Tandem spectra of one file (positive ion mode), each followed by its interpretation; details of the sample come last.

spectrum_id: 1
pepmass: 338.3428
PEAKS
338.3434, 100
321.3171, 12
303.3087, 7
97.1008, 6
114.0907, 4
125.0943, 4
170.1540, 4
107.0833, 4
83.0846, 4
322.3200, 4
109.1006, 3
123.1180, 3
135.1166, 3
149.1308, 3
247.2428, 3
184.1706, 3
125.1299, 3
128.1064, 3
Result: Likely the lipid FA 22:1 amide (C22H43NO, [M+H]+). RT 11.5 min.

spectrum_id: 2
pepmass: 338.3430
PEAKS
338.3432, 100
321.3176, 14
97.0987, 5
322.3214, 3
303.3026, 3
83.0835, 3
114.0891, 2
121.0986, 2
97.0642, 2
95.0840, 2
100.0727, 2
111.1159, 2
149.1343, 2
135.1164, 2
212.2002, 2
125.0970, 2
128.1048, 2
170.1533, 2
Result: The ion is C22H44NO+. This scan alone may not settle the call. RT 11.5 min.

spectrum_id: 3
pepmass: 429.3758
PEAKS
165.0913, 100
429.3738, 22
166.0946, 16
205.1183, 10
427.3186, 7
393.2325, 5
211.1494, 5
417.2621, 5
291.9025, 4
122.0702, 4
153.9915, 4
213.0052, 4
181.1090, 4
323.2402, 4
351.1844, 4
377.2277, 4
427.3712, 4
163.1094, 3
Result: The ion is C29H49O2+. This scan alone may not settle the call. Estimated probability 0.96. RT 11.2 min.
Peaks: 429.3738: C29H49O2+ precursor; 211.1494: C16H19+; 165.0913: C10H13O2+

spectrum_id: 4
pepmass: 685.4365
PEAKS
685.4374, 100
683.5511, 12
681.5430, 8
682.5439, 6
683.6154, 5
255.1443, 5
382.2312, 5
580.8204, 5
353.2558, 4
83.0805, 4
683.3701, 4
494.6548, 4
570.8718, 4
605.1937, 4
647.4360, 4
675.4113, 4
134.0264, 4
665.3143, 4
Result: The ion is C42H63NaO4P+. This ion alone may not settle the call. RT 11.2 min.

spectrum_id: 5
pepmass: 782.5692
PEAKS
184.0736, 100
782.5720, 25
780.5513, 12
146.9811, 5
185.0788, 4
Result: Tentative composition C44H81NO8P+. Class: Glycerophospholipids. Estimated probability 0.70. RT 11.5 min.
Peaks: 782.5720: C44H81NO8P+ precursor; 184.0736: C5H15NO4P+

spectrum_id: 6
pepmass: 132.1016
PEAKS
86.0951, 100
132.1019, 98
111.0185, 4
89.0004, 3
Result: The ion is C6H14NO2+. This scan alone may not settle the call. RT 11.6 min.

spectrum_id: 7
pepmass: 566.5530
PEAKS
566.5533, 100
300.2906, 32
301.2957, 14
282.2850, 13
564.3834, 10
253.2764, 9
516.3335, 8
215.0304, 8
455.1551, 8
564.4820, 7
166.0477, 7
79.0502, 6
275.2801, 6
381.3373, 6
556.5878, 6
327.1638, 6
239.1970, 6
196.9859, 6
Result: Tentative composition C36H72NO3+. RT 11.1 min.

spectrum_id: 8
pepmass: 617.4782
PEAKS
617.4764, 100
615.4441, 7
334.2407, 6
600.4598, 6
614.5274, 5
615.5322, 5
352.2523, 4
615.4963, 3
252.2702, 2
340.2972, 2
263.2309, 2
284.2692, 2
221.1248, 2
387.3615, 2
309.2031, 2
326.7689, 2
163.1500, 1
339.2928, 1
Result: Tentative composition C36H66NaO6+. This scan alone may not settle the call. RT 11.3 min.

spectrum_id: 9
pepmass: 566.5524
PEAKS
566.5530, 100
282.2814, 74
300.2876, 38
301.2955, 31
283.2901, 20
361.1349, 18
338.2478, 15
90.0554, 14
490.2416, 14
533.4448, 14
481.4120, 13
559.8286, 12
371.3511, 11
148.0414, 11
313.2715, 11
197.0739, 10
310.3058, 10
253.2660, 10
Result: The ion is C36H72NO3+. RT 11.2 min.

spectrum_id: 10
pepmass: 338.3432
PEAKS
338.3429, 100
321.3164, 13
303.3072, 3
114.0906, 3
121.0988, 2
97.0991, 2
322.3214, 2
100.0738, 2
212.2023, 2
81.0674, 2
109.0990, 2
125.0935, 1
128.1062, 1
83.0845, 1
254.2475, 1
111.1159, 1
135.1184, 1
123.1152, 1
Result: A weak lead: FA 22:1 amide, C22H43NO, [M+H]+. Estimated probability 0.70. RT 11.6 min.
Peaks: 338.3429: C22H44NO+ precursor; 321.3164: C22H41O+ (NH3 lost); 254.2475: C16H32NO+ (C6H12 lost); 128.1062: C7H14NO+; 114.0906: C6H12NO+; 111.1159: C8H15+; 83.0845: C6H11+

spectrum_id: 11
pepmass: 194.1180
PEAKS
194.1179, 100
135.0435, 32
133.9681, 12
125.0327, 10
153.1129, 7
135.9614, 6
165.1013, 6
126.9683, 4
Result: Tentative composition C11H16NO2+. RT 11.1 min.

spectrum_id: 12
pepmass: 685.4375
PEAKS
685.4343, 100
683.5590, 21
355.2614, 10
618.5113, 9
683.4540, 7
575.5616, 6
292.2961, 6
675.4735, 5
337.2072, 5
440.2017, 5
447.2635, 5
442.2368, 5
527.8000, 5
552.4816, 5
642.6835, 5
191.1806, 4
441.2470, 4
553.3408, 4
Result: The ion is C42H63NaO4P+. This ion alone may not settle the call. RT 11.1 min.

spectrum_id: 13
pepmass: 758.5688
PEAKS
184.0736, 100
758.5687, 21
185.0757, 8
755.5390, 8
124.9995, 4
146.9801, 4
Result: A weak lead: PC 34:2, C42H80NO8P, [M+H]+. Estimated probability 0.53. RT 11.4 min.
Peaks: 758.5687: C42H81NO8P+ precursor; 184.0736: C5H15NO4P+; 124.9995: C2H6O4P+

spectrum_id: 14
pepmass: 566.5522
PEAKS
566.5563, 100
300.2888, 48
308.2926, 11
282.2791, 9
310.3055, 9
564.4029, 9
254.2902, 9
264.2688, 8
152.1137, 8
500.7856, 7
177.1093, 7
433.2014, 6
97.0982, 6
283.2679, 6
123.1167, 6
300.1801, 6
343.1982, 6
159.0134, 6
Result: Small ions: 123.1167 C9H15+. Ranked ion formulas (unconfirmed): C36H72NO3+ (score 0.33, explains 36%). RT 11.1 min.

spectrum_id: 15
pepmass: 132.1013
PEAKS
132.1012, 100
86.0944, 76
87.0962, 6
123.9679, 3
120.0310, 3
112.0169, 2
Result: Tentative composition C6H14NO2+. This scan alone may not settle the call. RT 11.5 min.

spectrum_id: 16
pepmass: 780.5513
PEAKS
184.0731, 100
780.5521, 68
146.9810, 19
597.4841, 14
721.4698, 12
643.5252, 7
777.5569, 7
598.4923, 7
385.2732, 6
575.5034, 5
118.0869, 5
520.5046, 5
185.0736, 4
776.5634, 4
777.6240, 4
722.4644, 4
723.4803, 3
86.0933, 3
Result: Tentative composition C42H80NNaO8P+. Class: Glycerophospholipids. Estimated probability 0.62. RT 11.7 min.
Peaks: 780.5521: C42H80NNaO8P+ precursor; 520.5046: C32H67NNaO2+; 146.9810: C2H5NaO4P+; 118.0869: C5H12NO2+

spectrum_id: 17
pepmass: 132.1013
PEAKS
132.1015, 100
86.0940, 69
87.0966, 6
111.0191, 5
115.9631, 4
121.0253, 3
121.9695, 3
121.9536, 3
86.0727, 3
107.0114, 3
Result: Tentative composition C6H14NO2+. This scan alone may not settle the call. RT 11.3 min.

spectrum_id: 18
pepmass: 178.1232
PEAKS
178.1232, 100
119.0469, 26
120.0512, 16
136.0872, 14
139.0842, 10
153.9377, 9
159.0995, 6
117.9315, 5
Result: The ion is C11H16NO+. This scan alone may not settle the call. RT 11.2 min.

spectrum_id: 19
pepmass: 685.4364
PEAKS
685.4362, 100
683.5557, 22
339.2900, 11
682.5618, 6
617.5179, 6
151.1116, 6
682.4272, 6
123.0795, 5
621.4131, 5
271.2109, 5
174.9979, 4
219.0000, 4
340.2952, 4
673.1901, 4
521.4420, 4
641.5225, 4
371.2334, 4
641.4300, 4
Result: The ion is C42H63NaO4P+. This ion alone may not settle the call. RT 11.2 min.

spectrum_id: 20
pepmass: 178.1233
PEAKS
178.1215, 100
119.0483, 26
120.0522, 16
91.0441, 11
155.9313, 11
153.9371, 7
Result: Tentative composition C11H16NO+. RT 11.7 min.

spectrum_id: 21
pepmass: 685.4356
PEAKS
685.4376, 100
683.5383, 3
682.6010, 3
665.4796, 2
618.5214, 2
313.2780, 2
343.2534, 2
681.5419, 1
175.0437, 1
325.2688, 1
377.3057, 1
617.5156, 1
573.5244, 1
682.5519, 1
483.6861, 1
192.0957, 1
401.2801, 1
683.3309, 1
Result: The ion is C42H63NaO4P+. This ion alone may not settle the call. RT 11.4 min.

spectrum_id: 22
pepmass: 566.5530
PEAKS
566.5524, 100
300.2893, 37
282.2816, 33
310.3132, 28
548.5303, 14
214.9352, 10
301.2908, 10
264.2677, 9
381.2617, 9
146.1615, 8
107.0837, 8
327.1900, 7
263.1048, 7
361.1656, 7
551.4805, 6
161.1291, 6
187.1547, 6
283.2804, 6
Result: The ion is C36H72NO3+. This scan alone may not settle the call. RT 11.2 min.

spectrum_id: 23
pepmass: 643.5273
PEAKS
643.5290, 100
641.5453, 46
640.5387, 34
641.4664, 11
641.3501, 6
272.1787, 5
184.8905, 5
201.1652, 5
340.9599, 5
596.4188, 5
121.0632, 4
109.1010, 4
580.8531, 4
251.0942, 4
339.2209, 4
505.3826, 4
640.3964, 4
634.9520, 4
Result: Small ions: 109.1010 C8H13+. RT 11.2 min.

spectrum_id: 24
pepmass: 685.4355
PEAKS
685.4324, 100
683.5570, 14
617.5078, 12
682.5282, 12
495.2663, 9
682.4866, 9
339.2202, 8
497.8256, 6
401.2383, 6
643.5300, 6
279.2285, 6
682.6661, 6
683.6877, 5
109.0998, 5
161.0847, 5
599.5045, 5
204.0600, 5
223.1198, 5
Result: The ion is C42H63NaO4P+. This ion alone may not settle the call. RT 11.2 min.

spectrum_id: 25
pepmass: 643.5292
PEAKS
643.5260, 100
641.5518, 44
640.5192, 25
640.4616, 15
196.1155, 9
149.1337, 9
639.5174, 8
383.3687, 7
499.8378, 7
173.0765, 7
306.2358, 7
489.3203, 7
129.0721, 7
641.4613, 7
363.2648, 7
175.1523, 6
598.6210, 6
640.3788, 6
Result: Tentative composition C41H71O5+. RT 11.1 min.

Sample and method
Organism: Mus musculus
Mass spectrometer: maXis
Preparation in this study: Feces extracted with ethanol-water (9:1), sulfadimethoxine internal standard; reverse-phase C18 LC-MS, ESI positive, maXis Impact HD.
Time: 11 months
Method: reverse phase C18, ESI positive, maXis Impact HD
Genotype: Iga knockout
Treatment: normal chow diet
Extract: ethanol-water (9:1)
Health: NASH, adenomas, no IgA
Strain: C57Bl/6
Antibiotics: none
Material: feces
Data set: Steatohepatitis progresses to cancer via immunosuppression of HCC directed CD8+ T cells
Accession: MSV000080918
